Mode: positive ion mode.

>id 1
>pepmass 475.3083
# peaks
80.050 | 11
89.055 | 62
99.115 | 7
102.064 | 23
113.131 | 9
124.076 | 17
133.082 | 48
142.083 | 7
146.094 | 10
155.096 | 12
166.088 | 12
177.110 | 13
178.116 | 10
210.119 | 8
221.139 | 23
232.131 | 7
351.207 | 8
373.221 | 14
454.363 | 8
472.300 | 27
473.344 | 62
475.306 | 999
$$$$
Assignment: By mass alone: 113.131 C8H17+, 99.115 C7H15+, 80.050 C5H6N+. Retention time: 289 s.

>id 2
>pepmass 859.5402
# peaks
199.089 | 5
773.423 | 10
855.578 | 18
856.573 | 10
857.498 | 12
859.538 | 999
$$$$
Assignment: Tentative composition C43H80NaO15+. This scan alone may not settle the call. Retention time: 283 s.

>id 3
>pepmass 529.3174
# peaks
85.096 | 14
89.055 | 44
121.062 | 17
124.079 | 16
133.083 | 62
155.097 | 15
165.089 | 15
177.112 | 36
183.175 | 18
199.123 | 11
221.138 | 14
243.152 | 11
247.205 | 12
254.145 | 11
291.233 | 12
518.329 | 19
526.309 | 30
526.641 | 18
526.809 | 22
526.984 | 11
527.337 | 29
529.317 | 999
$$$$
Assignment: Unknown. Retention time: 281 s.

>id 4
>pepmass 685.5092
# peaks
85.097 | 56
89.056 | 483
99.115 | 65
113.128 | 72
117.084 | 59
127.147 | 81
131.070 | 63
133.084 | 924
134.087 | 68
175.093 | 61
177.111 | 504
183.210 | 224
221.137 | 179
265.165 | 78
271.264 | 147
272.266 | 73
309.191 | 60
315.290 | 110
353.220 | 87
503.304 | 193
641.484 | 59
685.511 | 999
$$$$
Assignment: Tentatively CCCCCCCCCCCCCOCCOCCOCCOCCOCCOCCOCCOCCOCCOCCOCCO or a related isomer (C35H72O12, [M+H]+). Class: Organooxygen compounds. Retention time: 293 s.
Candidates for C35H72O12 [M+H]+, with the chance of each: CCCCCCCCCCCCCOCCOCCOCCOCCOCCOCCOCCOCCOCCOCCOCCO, p=37% | CC(C)CCCCCCCCCCOCCOCCOCCOCCOCCOCCOCCOCCOCCOCCOCCO, p=4% | something else, p=59%
Annotated peaks: 99.115 C7H15+ | 127.147 C9H19+ | 131.070 C6H11O3+ | 133.084 C6H13O3+ | 177.111 C8H17O4+ | 183.210 C13H27+ | 221.137 C10H21O5+ | 265.165 C12H25O6+ | 271.264 C17H35O2+ | 309.191 C14H29O7+ | 315.290 C19H39O3+ | 503.304 C22H47O12+ | 641.484 C33H69O11+ | 685.511 precursor

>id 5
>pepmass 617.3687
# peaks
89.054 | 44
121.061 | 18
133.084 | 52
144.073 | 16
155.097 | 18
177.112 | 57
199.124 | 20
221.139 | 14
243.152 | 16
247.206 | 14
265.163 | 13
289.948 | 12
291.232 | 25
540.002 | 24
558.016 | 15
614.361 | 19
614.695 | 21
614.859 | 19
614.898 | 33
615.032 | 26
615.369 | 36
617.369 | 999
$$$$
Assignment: Tentative composition C28H57O14+. This scan alone may not settle the call. Retention time: 280 s.

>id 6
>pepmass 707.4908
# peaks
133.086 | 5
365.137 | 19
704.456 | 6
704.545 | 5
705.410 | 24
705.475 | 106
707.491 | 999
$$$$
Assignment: Ion formula C35H72NaO12+; adduct and structure open. This ion alone may not settle the call. Retention time: 288 s.

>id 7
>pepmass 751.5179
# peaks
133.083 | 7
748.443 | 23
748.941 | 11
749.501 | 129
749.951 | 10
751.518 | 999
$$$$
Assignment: Ion formula C37H76NaO13+; adduct and structure open. This ion alone may not settle the call. Retention time: 287 s.

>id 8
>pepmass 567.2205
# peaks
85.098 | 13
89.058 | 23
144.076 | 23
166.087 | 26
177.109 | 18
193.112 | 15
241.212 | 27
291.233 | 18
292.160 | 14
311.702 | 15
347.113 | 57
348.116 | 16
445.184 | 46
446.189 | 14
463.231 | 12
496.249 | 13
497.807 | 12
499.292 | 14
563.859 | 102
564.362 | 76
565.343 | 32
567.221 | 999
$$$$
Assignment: Tentative composition C29H36NaO10+. This scan alone may not settle the call. Retention time: 282 s.

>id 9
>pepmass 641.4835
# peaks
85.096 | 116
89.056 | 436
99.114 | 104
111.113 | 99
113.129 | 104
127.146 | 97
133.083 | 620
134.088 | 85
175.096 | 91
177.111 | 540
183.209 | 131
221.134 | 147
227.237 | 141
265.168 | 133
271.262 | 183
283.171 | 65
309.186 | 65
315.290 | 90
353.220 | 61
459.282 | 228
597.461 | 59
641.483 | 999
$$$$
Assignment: Tentative composition C33H69O11+. This scan alone may not settle the call. Retention time: 292 s.

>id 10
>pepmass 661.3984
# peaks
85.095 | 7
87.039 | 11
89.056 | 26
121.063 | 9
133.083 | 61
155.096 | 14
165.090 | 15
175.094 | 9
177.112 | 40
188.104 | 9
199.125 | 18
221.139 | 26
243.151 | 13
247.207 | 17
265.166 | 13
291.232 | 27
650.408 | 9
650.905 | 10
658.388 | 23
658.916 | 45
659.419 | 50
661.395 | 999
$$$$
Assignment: Tentative composition C30H61O15+. Retention time: 278 s.

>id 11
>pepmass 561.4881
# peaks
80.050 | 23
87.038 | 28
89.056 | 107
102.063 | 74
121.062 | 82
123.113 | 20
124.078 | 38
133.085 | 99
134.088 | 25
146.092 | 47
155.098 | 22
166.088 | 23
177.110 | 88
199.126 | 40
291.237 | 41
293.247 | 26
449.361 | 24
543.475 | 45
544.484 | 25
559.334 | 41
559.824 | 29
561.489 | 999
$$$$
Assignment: Tentative composition C36H65O4+. This scan alone may not settle the call. Retention time: 273 s.

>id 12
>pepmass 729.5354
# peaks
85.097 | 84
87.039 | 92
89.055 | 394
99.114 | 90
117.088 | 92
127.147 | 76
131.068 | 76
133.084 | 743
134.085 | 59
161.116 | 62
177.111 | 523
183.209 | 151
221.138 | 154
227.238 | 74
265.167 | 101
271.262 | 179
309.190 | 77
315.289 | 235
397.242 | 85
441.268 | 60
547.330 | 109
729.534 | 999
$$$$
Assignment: Ion formula C37H77O13+; adduct and structure open. Retention time: 295 s.

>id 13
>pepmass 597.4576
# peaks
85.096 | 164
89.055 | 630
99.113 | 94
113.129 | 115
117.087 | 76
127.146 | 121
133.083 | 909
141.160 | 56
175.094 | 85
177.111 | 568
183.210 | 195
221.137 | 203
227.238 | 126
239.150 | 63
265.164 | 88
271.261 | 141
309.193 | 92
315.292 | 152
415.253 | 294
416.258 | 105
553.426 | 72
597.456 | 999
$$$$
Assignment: Ion C31H65O10+, likely [M+H]+ of C31H64O10; structure open. Retention time: 294 s.

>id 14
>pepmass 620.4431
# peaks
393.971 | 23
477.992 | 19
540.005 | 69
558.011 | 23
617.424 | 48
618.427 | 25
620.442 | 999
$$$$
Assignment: Tentative composition C32H62NO10+. The call may need more than this one scan. Retention time: 291 s.

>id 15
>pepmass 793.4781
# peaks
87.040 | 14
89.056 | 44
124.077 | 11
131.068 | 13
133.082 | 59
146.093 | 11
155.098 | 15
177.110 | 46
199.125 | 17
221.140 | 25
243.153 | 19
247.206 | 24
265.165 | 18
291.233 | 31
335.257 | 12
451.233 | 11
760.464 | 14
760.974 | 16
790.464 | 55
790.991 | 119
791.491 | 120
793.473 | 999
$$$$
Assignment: Not annotated. Retention time: 276 s.

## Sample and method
Organism: Homo sapiens
Acquired on: maXis
Run details: material: skin; clinical group: healthy
Data set: DrugMetabolism
Tags: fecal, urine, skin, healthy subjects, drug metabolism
